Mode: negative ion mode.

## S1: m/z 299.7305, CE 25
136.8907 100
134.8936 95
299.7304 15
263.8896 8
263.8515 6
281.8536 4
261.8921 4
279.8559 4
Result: Likely inorganic or metal-containing ion. RT = 0.7 min

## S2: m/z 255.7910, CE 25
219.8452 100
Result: Likely inorganic or metal-containing ion. The spectrum may be mixed. RT = 0.8 min

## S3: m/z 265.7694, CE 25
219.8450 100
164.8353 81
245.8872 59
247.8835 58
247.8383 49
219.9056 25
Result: Likely inorganic or metal-containing ion. RT = 0.7 min

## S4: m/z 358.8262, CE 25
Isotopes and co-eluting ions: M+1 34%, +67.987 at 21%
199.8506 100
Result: Likely inorganic or metal-containing ion. RT = 0.6 min

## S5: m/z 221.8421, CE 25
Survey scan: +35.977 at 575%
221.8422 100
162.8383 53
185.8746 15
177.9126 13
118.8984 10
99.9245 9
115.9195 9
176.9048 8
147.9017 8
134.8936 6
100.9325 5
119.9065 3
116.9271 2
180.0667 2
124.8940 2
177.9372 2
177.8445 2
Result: Likely inorganic or metal-containing ion. RT = 0.8 min

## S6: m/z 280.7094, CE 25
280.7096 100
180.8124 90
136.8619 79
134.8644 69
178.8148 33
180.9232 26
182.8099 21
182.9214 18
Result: Likely inorganic or metal-containing ion. RT = 0.3 min

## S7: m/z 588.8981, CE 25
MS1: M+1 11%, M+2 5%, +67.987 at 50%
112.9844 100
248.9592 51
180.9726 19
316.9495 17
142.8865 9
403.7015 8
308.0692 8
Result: Likely inorganic or metal-containing ion. RT = 0.9 min

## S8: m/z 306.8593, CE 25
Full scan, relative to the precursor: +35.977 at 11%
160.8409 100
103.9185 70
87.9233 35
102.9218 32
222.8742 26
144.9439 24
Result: Likely inorganic or metal-containing ion. RT = 0.2 min

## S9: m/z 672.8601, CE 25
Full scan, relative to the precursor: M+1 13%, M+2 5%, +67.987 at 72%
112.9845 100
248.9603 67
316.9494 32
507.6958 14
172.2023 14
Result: Likely inorganic or metal-containing ion. RT = 0.9 min

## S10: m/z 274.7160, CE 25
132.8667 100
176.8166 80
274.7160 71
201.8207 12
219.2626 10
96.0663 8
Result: Likely inorganic or metal-containing ion. RT = 0.3 min

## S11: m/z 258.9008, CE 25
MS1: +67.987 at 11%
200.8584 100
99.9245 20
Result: Likely inorganic or metal-containing ion. This scan alone may not settle the call. RT = 0.7 min

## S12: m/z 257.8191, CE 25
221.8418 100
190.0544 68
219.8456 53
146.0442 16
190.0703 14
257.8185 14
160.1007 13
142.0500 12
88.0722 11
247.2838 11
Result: Likely inorganic or metal-containing ion. This scan alone may not settle the call. RT = 0.8 min

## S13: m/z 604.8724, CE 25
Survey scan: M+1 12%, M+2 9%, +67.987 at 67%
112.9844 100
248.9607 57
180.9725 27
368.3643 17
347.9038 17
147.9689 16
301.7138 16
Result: Likely inorganic or metal-containing ion. RT = 0.9 min

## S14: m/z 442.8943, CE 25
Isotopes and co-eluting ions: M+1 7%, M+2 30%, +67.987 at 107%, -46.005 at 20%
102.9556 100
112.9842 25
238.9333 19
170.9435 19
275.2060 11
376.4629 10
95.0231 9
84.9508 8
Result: Likely inorganic or metal-containing ion. RT = 0.8 min

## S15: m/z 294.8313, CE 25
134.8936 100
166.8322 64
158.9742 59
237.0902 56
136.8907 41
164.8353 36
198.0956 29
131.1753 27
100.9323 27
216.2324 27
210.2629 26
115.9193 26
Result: Likely inorganic or metal-containing ion. RT = 0.8 min

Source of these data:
Sample origin: Homo sapiens
Mass spectrometer: Thermo Q Exactive Orbitrap
Sample metadata: blank or medium control
Strain: RCC4
Extract: methanol-chloroform lipid extraction
Genotype: control shRNA (shNC)
Material: renal cancer cells
Medium: DMEM with 10% fetal bovine serum
Method: negative ion mode
Study: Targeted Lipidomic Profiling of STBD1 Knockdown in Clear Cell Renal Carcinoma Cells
